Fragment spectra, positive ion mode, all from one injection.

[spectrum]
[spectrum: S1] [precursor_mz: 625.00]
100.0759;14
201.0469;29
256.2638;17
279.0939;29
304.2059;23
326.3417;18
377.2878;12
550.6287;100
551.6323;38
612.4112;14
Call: Likely siloxane background ion. This scan alone may not settle the call. Estimated probability 0.93. Eluted at 749 s.

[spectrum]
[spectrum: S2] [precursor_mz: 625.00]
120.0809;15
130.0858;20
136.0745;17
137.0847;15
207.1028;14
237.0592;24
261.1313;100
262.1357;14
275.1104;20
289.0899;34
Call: Likely inorganic or metal-containing ion. This scan alone may not settle the call. Estimated probability 0.78. Eluted at 167 s.

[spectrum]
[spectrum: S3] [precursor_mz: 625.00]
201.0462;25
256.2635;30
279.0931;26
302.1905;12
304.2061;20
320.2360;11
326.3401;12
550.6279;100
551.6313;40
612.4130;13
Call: Likely siloxane background ion. This scan alone may not settle the call. Estimated probability 0.93. Eluted at 749 s.

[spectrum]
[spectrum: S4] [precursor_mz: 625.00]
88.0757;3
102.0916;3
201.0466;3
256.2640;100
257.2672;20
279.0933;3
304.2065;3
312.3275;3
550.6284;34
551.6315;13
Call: Likely siloxane background ion. This scan alone may not settle the call. Estimated probability 0.93. Eluted at 747 s.

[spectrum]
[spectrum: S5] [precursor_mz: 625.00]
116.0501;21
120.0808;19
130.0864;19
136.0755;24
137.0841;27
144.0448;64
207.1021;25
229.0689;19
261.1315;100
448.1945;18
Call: Likely inorganic or metal-containing ion. This scan alone may not settle the call. Estimated probability 0.78. Eluted at 166 s.

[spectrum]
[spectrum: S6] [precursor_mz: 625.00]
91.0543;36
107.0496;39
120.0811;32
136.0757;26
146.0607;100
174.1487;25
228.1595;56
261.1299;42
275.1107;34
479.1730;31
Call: Likely inorganic or metal-containing ion. This scan alone may not settle the call. Estimated probability 0.78. Eluted at 162 s.

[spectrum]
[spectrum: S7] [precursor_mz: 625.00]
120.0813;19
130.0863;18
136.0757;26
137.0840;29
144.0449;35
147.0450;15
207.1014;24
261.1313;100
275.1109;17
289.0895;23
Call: Likely inorganic or metal-containing ion. This scan alone may not settle the call. Estimated probability 0.78. Eluted at 166 s.

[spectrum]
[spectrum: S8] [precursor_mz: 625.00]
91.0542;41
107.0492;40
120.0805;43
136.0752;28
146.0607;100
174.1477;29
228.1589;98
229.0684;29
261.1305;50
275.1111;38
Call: Likely inorganic or metal-containing ion. This scan alone may not settle the call. Estimated probability 0.78. Eluted at 161 s.

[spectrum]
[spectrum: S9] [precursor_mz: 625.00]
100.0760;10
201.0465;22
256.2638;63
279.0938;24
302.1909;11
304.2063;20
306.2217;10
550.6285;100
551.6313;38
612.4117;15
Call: Likely siloxane background ion. This scan alone may not settle the call. Estimated probability 0.93. Eluted at 748 s.

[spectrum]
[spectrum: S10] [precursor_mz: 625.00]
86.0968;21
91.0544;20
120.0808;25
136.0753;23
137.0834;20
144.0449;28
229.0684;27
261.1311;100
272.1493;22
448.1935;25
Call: Likely inorganic or metal-containing ion. This scan alone may not settle the call. Estimated probability 0.78. Eluted at 164 s.

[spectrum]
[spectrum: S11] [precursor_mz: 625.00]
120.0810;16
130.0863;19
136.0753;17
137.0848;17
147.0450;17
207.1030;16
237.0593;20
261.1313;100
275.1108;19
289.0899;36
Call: Likely inorganic or metal-containing ion. This scan alone may not settle the call. Estimated probability 0.78. Eluted at 167 s.

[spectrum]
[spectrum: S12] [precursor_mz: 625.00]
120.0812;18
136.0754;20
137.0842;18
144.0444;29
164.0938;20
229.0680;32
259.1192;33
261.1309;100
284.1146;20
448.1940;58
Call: Likely inorganic or metal-containing ion. This scan alone may not settle the call. Estimated probability 0.78. Eluted at 165 s.

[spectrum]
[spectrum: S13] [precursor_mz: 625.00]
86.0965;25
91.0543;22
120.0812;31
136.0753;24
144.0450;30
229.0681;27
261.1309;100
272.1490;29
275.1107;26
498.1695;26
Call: Likely inorganic or metal-containing ion. This scan alone may not settle the call. Estimated probability 0.78. Eluted at 164 s.

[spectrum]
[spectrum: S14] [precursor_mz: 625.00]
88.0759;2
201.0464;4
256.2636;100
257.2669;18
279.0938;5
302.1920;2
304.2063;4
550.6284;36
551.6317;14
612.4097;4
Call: Likely siloxane background ion. This scan alone may not settle the call. Estimated probability 0.93. Eluted at 748 s.

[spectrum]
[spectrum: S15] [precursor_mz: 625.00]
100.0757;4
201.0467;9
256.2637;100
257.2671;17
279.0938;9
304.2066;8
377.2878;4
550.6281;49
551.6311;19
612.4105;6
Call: Likely siloxane background ion. This scan alone may not settle the call. Estimated probability 0.93. Eluted at 748 s.

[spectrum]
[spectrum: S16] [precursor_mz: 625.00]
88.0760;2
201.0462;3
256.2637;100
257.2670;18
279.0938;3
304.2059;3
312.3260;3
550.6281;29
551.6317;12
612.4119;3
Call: Likely siloxane background ion. This scan alone may not settle the call. Estimated probability 0.93. Eluted at 747 s.

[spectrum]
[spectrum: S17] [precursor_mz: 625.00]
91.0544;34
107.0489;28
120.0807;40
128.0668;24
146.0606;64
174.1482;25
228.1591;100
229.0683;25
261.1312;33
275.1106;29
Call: Likely inorganic or metal-containing ion. This scan alone may not settle the call. Estimated probability 0.78. Eluted at 161 s.

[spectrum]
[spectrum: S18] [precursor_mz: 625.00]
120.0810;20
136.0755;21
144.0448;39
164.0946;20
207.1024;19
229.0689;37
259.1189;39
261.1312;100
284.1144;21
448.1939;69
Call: Likely inorganic or metal-containing ion. This scan alone may not settle the call. Estimated probability 0.78. Eluted at 165 s.

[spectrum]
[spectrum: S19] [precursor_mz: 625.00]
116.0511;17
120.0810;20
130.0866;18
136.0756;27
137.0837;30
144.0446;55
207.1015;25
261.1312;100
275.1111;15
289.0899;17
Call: Likely inorganic or metal-containing ion. This scan alone may not settle the call. Estimated probability 0.78. Eluted at 166 s.

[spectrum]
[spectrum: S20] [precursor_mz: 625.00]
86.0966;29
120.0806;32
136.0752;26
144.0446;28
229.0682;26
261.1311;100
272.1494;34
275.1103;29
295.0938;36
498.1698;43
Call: Likely inorganic or metal-containing ion. This scan alone may not settle the call. Estimated probability 0.78. Eluted at 163 s.

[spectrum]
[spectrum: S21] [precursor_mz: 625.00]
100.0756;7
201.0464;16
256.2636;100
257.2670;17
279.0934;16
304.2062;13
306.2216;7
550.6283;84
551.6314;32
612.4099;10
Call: Likely siloxane background ion. This scan alone may not settle the call. Estimated probability 0.93. Eluted at 748 s.

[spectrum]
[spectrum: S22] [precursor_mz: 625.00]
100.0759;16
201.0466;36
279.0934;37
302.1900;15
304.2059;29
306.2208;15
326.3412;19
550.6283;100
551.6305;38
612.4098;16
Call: Likely siloxane background ion. This scan alone may not settle the call. Estimated probability 0.93. Eluted at 750 s.

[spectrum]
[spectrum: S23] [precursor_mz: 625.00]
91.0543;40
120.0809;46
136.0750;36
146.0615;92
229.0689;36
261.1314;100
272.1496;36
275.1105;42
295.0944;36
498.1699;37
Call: Likely inorganic or metal-containing ion. This scan alone may not settle the call. Estimated probability 0.78. Eluted at 163 s.

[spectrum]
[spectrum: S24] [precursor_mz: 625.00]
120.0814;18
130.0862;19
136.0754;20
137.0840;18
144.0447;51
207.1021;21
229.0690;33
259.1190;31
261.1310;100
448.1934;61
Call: Likely inorganic or metal-containing ion. This scan alone may not settle the call. Estimated probability 0.78. Eluted at 165 s.

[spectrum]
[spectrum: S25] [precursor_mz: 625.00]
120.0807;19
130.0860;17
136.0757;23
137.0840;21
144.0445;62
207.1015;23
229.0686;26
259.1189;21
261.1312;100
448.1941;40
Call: Likely inorganic or metal-containing ion. This scan alone may not settle the call. Estimated probability 0.78. Eluted at 165 s.

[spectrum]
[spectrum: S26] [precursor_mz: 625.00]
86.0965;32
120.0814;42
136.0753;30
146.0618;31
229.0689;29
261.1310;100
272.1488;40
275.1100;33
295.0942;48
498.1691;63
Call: Likely inorganic or metal-containing ion. This scan alone may not settle the call. Estimated probability 0.78. Eluted at 163 s.

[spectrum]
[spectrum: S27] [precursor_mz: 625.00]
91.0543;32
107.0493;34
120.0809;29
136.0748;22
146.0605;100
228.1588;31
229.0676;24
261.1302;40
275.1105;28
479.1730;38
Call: Likely inorganic or metal-containing ion. This scan alone may not settle the call. Estimated probability 0.78. Eluted at 162 s.

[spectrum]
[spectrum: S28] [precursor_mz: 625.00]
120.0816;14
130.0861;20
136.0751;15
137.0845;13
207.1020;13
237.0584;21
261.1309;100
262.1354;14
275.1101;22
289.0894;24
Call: Likely inorganic or metal-containing ion. This scan alone may not settle the call. Estimated probability 0.78. Eluted at 167 s.

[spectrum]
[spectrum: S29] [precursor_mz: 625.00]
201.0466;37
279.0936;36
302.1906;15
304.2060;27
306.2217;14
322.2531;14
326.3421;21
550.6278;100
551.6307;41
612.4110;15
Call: Likely siloxane background ion. This scan alone may not settle the call. Estimated probability 0.93. Eluted at 749 s.

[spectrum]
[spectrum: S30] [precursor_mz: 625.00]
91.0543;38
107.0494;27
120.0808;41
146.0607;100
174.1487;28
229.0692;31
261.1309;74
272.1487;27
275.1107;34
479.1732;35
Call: Likely inorganic or metal-containing ion. This scan alone may not settle the call. Estimated probability 0.78. Eluted at 162 s.

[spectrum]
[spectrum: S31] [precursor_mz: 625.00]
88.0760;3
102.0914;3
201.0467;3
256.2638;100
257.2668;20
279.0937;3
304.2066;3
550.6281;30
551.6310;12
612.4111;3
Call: Likely siloxane background ion. This scan alone may not settle the call. Estimated probability 0.93. Eluted at 747 s.

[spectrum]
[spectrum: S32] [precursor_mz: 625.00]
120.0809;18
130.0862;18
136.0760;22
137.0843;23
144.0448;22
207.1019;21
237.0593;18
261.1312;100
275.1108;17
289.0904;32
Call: Likely inorganic or metal-containing ion. This scan alone may not settle the call. Estimated probability 0.78. Eluted at 166 s.

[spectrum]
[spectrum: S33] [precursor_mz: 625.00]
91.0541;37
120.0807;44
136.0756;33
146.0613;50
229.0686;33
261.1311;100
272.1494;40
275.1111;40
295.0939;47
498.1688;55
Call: Likely inorganic or metal-containing ion. This scan alone may not settle the call. Estimated probability 0.78. Eluted at 163 s.

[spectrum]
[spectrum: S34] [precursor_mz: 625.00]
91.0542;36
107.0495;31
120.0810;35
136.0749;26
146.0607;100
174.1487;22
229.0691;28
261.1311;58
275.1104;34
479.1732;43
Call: Likely inorganic or metal-containing ion. This scan alone may not settle the call. Estimated probability 0.78. Eluted at 162 s.

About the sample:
Source given for the study: cover crops
Study design: Root exudates of 19 cover crop species grown hydroponically were profiled by LC-MS/MS in DIA mode. The design compares exudate chemistry across crop species, with three replicates per species plus QC, prep and water blanks.
Method: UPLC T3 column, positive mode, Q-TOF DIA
Setting: hydroponic
Material: root exudate
Project: CoverCrop RootExudates LCMS/MS DIA
Keywords: cover crops, root exudates
Repository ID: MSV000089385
